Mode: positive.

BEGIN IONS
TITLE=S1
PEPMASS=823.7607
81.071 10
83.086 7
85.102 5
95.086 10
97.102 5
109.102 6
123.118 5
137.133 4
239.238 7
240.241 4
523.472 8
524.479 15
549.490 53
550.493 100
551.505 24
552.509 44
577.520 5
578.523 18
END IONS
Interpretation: Ion formula probably C51H100NO6+. The selected precursor is its M+1 isotope peak. Observed at 1112 s. Collision energy 25.

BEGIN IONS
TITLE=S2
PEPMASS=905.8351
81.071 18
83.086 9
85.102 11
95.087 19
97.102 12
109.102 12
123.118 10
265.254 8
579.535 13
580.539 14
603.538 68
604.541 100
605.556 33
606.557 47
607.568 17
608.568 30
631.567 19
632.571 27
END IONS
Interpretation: Ion formula probably C56H109N2O6+. Another ion of the same compound would help confirm this. Observed at 1113 s. Collision energy 25.
Assigned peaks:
  631.567 C36H75N2O6+
  608.568 C38H74NO4+
  605.556 C39H73O4+
  603.538 C39H71O4+
  123.118 C9H15+
  109.102 C8H13+
  97.102 C7H13+
  95.087 C7H11+
  85.102 C6H13+
  83.086 C6H11+
  81.071 C6H9+

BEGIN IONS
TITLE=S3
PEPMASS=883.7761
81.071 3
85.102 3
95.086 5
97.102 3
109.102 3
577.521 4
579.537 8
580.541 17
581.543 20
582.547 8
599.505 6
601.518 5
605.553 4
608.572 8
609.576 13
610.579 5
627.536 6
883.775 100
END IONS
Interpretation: Ion formula probably C55H104NaO6+. Observed at 1113 s. Collision energy 25.

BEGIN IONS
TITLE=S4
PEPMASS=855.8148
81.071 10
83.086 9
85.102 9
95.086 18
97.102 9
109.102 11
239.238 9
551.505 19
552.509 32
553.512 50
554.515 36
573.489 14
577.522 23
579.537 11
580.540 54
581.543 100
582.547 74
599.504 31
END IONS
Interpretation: By mass alone: 109.102 C8H13+, 97.102 C7H13+, 95.086 C7H11+, 85.102 C6H13+, 83.086 C6H11+, 81.071 C6H9+. Formula: undetermined. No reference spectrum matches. Observed at 1113 s. Collision energy 25.

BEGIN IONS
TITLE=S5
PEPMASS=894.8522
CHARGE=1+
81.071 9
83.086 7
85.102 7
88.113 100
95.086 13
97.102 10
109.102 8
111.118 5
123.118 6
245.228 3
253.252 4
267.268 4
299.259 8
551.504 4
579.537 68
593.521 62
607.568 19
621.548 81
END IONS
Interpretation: Ion formula C56H112NO6+; adduct and structure open. A better scan would help confirm this. Observed at 1114 s. Collision energy 25.

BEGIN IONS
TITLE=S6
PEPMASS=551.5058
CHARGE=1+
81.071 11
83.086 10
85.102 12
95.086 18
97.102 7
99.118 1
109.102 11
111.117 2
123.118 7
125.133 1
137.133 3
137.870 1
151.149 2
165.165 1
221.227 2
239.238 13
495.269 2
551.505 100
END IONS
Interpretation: Ion formula C35H67O4+; adduct and structure open. Observed at 1114 s. Collision energy 25.
Assigned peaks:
  551.505 C35H67O4+ (precursor)
  221.227 C16H29+
  165.165 C12H21+
  151.149 C11H19+
  137.133 C10H17+
  125.133 C9H17+
  123.118 C9H15+
  111.117 C8H15+
  109.102 C8H13+
  99.118 C7H15+
  97.102 C7H13+
  95.086 C7H11+
  85.102 C6H13+
  83.086 C6H11+
  81.071 C6H9+

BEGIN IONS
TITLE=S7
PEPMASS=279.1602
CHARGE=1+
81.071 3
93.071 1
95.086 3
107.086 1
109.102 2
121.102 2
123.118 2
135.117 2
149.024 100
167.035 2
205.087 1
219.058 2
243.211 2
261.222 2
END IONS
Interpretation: C16H23O4+; most likely C16H22O4 as [M+H]+. No structure assigned. Likely class: Benzene and substituted derivatives. Observed at 1114 s. Collision energy 25.
Possible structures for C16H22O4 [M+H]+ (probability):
  Dibutyl phthalate, CCCCOC(=O)c1ccccc1C(=O)OCCCC, p=30%
  Diisobutyl phthalate, CC(C)COC(=O)c1ccccc1C(=O)OCC(C)C, p=7%
  MEHP, CCCCC(CC)COC(=O)c1ccccc1C(=O)O, p=5%
  not listed, p=58%
Assigned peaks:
  149.024 C8H5O3+

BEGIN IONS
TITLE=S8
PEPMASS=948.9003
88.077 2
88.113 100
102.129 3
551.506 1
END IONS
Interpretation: Ion formula probably C60H118NO6+. Observed at 1114 s. Collision energy 25.

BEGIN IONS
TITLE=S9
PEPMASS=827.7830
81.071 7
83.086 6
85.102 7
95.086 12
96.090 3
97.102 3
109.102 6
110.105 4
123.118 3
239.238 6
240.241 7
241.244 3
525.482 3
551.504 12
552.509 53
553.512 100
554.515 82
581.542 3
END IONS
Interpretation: By mass alone: 109.102 C8H13+, 95.086 C7H11+, 85.102 C6H13+, 83.086 C6H11+, 81.071 C6H9+. Formula: undetermined. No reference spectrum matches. Observed at 1115 s. Collision energy 25.

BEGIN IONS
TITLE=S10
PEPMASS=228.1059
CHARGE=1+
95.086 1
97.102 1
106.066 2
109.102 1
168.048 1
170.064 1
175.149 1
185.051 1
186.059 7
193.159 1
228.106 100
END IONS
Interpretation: Neutral losses: C3H6 to 186.059. By mass alone: 109.102 C8H13+, 106.066 C7H8N+, 97.102 C7H13+, 95.086 C7H11+. Formula: undetermined. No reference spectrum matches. Observed at 1115 s. Collision energy 25.

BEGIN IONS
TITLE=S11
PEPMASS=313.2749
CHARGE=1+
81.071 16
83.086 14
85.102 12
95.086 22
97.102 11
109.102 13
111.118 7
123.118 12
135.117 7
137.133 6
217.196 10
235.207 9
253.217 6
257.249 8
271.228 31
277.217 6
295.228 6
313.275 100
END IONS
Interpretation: Ion formula C19H37O3+; adduct and structure open. May be an in-source fragment. Observed at 1115 s. Collision energy 25.
Assigned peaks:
  313.275 C19H37O3+ (precursor)
  257.249 C16H33O2+ loss of C3H4O
  253.217 C16H29O2+ loss of C3H8O
  217.196 C16H25+ loss of C3H12O3
  137.133 C10H17+
  135.117 C10H15+
  123.118 C9H15+
  111.118 C8H15+
  109.102 C8H13+
  97.102 C7H13+
  95.086 C7H11+
  85.102 C6H13+
  83.086 C6H11+
  81.071 C6H9+

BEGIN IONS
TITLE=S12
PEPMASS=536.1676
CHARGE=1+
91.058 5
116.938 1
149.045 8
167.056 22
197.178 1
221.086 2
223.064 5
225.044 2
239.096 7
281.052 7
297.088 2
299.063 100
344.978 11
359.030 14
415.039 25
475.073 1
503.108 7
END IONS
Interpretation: Reads as siloxane background ion. Observed at 1115 s. Collision energy 25.

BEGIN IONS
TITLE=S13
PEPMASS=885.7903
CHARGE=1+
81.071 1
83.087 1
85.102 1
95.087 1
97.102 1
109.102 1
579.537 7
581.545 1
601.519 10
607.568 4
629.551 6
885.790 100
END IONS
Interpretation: By mass alone: 109.102 C8H13+, 97.102 C7H13+, 95.087 C7H11+, 85.102 C6H13+, 83.087 C6H11+, 81.071 C6H9+. Formula: undetermined. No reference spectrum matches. Observed at 1116 s. Collision energy 25.

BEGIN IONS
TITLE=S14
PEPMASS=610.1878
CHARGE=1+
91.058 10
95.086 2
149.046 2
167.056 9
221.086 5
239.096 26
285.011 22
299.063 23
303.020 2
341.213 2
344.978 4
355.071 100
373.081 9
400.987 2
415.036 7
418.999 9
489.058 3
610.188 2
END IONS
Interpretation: Reads as siloxane background ion. Observed at 1116 s. Collision energy 25.

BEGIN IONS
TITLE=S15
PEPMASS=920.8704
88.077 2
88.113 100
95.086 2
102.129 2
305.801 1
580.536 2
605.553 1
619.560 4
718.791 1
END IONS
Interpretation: Ion formula probably C58H114NO6+. A better scan would help confirm this. Observed at 1116 s. Collision energy 25.

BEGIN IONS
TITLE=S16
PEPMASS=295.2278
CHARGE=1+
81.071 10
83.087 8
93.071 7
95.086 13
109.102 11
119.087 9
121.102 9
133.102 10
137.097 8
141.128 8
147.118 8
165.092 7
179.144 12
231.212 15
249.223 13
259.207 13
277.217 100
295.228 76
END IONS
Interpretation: C18H31O3+; most likely C18H30O3 as [M+H]+. No structure assigned. Observed at 1117 s. Collision energy 25.

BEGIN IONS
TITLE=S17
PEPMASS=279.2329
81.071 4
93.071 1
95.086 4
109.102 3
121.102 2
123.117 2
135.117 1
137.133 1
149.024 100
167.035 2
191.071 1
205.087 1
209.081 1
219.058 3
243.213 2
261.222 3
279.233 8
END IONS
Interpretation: Ion formula C18H31O2+; adduct and structure open. A better scan would help confirm this. Some main peaks are unassigned, so the spectrum may be mixed. The spectrum may be mixed. Observed at 1117 s. Collision energy 25.

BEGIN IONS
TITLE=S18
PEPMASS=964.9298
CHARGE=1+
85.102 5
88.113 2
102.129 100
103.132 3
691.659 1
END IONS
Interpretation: By mass alone: 102.129 C6H16N+, 85.102 C6H13+. Formula: undetermined. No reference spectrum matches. Observed at 1118 s. Collision energy 25.

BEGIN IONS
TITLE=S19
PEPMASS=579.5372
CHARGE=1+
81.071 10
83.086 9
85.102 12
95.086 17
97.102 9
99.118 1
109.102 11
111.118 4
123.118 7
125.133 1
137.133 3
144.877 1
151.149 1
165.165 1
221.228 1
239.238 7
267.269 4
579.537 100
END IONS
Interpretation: C37H71O4+; most likely C37H72O5 as [M+H-H2O]+. No structure assigned. Likely class: Glycerolipids. Observed at 1118 s. Collision energy 25.
Assigned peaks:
  579.537 C37H71O4+ (precursor)
  221.228 C16H29+
  165.165 C12H21+
  151.149 C11H19+
  137.133 C10H17+
  125.133 C9H17+
  123.118 C9H15+
  111.118 C8H15+
  109.102 C8H13+
  99.118 C7H15+
  97.102 C7H13+
  95.086 C7H11+
  85.102 C6H13+
  83.086 C6H11+
  81.071 C6H9+

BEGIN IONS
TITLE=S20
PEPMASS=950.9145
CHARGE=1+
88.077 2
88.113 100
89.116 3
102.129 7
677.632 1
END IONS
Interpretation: Ion formula probably C60H120NO6+. Observed at 1118 s. Collision energy 25.

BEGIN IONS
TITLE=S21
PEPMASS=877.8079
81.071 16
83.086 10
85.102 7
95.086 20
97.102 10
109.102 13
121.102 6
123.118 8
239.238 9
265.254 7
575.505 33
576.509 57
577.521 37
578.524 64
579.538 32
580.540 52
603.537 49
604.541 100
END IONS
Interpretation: Ion formula C55H106NO6+; adduct and structure open. The selected precursor is its M+1 isotope peak. Observed at 1118 s. Collision energy 25.

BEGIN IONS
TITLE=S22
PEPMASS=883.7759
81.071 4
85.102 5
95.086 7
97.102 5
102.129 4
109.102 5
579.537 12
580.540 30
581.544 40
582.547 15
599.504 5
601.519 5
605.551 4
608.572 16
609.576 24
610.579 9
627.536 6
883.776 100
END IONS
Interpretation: Ion formula probably C55H104NaO6+. Observed at 1120 s. Collision energy 25.

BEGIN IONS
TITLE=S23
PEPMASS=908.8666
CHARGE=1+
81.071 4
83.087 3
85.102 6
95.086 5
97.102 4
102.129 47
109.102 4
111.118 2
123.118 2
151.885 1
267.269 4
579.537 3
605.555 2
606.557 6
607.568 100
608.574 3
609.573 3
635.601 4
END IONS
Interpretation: Ion formula C57H114NO6+; adduct and structure open. Observed at 1121 s. Collision energy 25.

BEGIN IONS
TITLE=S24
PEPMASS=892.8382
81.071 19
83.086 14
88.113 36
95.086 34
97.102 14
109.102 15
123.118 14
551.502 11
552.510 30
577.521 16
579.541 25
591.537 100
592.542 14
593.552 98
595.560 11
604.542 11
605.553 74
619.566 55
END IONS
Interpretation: Ion formula C56H110NO6+; adduct and structure open. Observed at 1123 s. Collision energy 25.

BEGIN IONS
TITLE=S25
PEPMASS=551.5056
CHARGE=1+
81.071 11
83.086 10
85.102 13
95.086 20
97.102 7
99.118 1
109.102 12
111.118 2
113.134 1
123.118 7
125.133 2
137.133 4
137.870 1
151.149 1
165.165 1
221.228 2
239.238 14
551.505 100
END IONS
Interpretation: Ion formula C35H67O4+; adduct and structure open. Likely class: Glycerolipids. Observed at 1128 s. Collision energy 25.
Assigned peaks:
  551.505 C35H67O4+ (precursor)
  221.228 C16H29+
  165.165 C12H21+
  151.149 C11H19+
  137.133 C10H17+
  125.133 C9H17+
  123.118 C9H15+
  111.118 C8H15+
  109.102 C8H13+
  99.118 C7H15+
  97.102 C7H13+
  95.086 C7H11+
  85.102 C6H13+
  83.086 C6H11+
  81.071 C6H9+

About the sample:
Sample origin: Mus musculus
MS platform: Thermo Q Exactive Plus Orbitrap
Study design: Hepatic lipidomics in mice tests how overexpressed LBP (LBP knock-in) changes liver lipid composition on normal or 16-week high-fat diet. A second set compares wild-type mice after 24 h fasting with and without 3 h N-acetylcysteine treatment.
Sample: method: positive mode, reversed phase C18; treatment: normal diet; material: liver; genotype: LBP overexpression knock-in (LBP KI/KI); time: 16 weeks
Title: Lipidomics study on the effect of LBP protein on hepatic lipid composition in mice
